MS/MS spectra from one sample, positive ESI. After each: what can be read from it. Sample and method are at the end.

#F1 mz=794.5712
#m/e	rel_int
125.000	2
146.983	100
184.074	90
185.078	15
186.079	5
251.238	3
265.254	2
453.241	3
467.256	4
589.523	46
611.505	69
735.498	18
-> Tentative composition C43H82NNaO8P+. Estimated probability 0.67. Observed at 1198 s.
Annotated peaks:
  146.983 C2H5NaO4P+
  467.256 C23H41NaO6P+
  589.523 C38H69O4+
  735.498 C40H73NaO8P+ (C3H9N lost)

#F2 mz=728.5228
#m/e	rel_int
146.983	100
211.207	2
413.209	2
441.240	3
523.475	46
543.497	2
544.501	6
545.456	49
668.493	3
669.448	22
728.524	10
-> Ion C38H76NNaO8P+, likely [M+Na]+ of C38H76NO8P; structure open. Estimated probability 0.90. Observed at 1110 s.
Annotated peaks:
  146.983 C2H5NaO4P+
  523.475 C33H63O4+
  545.456 C33H62NaO4+
  669.448 C35H67NaO8P+ (C3H9N lost)
  728.524 precursor

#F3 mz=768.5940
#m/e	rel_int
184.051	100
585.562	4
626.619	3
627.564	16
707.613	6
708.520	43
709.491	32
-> Tentative composition C44H83NO7P+. Estimated probability 0.52. Observed at 1211 s.
Annotated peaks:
  585.562 C40H73O2+

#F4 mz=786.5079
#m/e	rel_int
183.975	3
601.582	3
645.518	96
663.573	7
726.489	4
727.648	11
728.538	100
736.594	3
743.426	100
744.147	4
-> Tentative composition C43H74NNaO8P+. This scan alone may not settle the call. Some main peaks are unassigned, so the spectrum may be mixed. Observed at 1100 s.

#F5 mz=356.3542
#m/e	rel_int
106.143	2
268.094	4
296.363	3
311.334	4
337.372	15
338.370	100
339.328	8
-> Ion formula C22H46NO2+; adduct and structure open. Some main peaks are unassigned, so the spectrum may be mixed. Observed at 1145 s.

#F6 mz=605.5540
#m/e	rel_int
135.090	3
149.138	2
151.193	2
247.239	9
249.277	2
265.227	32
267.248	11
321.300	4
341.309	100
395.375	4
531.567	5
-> Tentative composition C39H73O4+. This scan alone may not settle the call. Some main peaks are unassigned, so the spectrum may be mixed. Observed at 1164 s.

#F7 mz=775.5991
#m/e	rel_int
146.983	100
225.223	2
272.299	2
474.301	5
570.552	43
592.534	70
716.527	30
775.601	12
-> Tentative composition C42H84N2O8P+. This scan alone may not settle the call. Estimated probability 0.73. Observed at 1177 s.
Annotated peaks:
  474.301 C24H45NO6P+
  592.534 C37H70NO4+
  716.527 C39H75NO8P+ (C3H9N lost)
  775.601 precursor

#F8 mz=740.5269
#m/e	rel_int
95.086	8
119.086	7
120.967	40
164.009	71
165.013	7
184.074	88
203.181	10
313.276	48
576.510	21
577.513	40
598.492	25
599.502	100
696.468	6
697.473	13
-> Ion formula C41H75NO8P+; adduct and structure open. Observed at 1161 s.

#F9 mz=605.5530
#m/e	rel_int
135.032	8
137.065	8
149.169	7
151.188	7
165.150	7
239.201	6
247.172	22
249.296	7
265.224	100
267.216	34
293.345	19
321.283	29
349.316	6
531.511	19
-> Ion formula C39H73O4+; adduct and structure open. This scan alone may not settle the call. Some main peaks are unassigned, so the spectrum may be mixed. Observed at 1124 s.

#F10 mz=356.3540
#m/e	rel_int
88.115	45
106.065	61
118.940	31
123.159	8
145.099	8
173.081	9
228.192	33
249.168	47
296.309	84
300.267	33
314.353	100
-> Ion formula C22H46NO2+; adduct and structure open. Observed at 1117 s.

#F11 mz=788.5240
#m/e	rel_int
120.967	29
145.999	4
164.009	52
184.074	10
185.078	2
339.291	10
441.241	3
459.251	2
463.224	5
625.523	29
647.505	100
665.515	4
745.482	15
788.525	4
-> Tentative composition C43H76NNaO8P+. Estimated probability 0.84. Observed at 1175 s.
Annotated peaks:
  164.009 C2H8NNaO4P+
  339.291 C21H39O3+
  463.224 C23H37NaO6P+
  625.523 C41H69O4+
  745.482 C41H71NaO8P+ (C2H5N lost)
  788.525 precursor

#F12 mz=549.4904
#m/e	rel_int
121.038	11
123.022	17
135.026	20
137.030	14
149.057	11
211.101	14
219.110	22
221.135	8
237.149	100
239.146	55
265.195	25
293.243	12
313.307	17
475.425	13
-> Ion formula C35H65O4+; adduct and structure open. This scan alone may not settle the call. Some main peaks are unassigned, so the spectrum may be mixed. Observed at 1149 s.

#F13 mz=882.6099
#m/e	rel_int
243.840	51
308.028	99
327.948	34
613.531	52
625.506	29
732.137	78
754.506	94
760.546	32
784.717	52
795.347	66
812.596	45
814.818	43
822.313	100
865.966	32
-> Tentative composition C45H89NO13P+. This ion alone may not settle the call. Observed at 1126 s.

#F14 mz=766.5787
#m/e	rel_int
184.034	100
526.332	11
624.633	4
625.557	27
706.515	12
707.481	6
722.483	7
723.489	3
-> Ion formula C44H81NO7P+; adduct and structure open. Some main peaks are unassigned, so the spectrum may be mixed. Observed at 1193 s.

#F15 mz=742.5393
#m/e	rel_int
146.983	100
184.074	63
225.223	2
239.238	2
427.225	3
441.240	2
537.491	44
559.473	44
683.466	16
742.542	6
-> Probably PC 31:0, C39H78NO8P, as [M+Na]+. Estimated probability 0.82. Observed at 1169 s.
Annotated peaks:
  146.983 C2H5NaO4P+
  537.491 C34H65O4+
  559.473 C34H64NaO4+
  683.466 C36H69NaO8P+ (C3H9N lost)
  742.542 precursor

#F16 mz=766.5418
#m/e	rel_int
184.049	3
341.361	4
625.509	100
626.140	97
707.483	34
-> Tentative composition C43H77NO8P+. Observed at 1204 s.

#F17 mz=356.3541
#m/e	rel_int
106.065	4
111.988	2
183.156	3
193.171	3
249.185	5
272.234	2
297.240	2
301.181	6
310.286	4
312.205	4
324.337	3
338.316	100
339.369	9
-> Tentative composition C22H46NO2+. Observed at 1174 s.

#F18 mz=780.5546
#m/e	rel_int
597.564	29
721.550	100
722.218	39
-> Ion formula C42H80NNaO8P+; adduct and structure open. This scan alone may not settle the call. Observed at 1131 s.

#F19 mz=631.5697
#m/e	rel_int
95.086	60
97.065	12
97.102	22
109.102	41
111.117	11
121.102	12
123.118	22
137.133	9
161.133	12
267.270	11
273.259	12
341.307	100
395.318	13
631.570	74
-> Ion C41H75O4+, likely [M+H-H2O]+ of C41H76O5; structure open. Class: Glycerolipids. Estimated probability 0.91. Observed at 1175 s.
Annotated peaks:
  95.086 C7H11+
  97.065 C6H9O+
  97.102 C7H13+
  109.102 C8H13+
  111.117 C8H15+
  121.102 C9H13+
  123.118 C9H15+
  137.133 C10H17+
  161.133 C12H17+
  267.270 C18H35O+
  273.259 C20H33+
  341.307 C21H41O3+
  395.318 C24H43O4+
  631.570 precursor

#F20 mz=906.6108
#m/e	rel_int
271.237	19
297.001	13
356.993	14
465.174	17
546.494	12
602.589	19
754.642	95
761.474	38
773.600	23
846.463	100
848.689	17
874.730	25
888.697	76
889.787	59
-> Tentative composition C47H89NO13P+. This ion alone may not settle the call. Some main peaks are unassigned, so the spectrum may be mixed. Observed at 1119 s.

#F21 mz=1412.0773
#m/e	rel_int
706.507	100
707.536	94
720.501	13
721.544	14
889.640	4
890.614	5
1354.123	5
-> Tentative composition C76H153N2O16P2+. This ion alone may not settle the call. Some main peaks are unassigned, so the spectrum may be mixed. Observed at 1105 s.

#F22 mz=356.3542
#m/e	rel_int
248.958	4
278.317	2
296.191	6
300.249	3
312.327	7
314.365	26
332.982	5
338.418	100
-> Ion formula C22H46NO2+; adduct and structure open. Some main peaks are unassigned, so the spectrum may be mixed. Observed at 1213 s.

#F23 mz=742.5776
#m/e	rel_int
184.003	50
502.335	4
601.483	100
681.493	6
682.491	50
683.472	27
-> Tentative composition C42H81NO7P+. This scan alone may not settle the call. Observed at 1209 s.

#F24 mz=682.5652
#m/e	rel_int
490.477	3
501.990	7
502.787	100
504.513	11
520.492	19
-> Likely inorganic or metal-containing ion. Estimated probability 0.80. Observed at 1154 s.

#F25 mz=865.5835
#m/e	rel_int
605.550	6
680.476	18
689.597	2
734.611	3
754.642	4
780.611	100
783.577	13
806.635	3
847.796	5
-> Tentative composition C45H86O13P+. This ion alone may not settle the call. Some main peaks are unassigned, so the spectrum may be mixed. Observed at 1132 s.

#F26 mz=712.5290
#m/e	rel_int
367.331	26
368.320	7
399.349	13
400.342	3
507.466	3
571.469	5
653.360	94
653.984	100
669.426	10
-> Ion formula C38H76NNaO7P+; adduct and structure open. This scan alone may not settle the call. Some main peaks are unassigned, so the spectrum may be mixed. Observed at 1171 s.

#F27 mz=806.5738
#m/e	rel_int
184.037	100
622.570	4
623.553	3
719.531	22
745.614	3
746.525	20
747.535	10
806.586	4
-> A weak lead: PC 38:6, C46H80NO8P, [M+H]+. This scan alone may not settle the call. Estimated probability 0.67. Observed at 1098 s.
Annotated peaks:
  184.037 C8H8O5+•
  719.531 C42H74NO6P+•
  747.535 C44H76O7P+ (C2H5NO lost)

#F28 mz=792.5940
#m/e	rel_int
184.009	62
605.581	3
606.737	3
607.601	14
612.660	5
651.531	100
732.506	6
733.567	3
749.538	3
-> A weak lead: PC 38:4, C46H84NO8P, [M+H-H2O]+. This scan alone may not settle the call. Estimated probability 0.68. Observed at 1189 s.

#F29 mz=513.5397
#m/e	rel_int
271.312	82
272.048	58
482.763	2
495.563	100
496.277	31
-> Likely inorganic or metal-containing ion. This scan alone may not settle the call. Estimated probability 0.78. Observed at 1192 s.

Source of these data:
Sample origin: Homo sapiens
Mass spectrometer: LTQ Orbitrap Velos
Preparation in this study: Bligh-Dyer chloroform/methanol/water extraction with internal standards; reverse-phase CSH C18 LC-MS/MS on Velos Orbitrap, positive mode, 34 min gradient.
Strain: HEK293T
Treatment: viral protein NSP8 plasmid
Material: cells
Time: 48 h
Data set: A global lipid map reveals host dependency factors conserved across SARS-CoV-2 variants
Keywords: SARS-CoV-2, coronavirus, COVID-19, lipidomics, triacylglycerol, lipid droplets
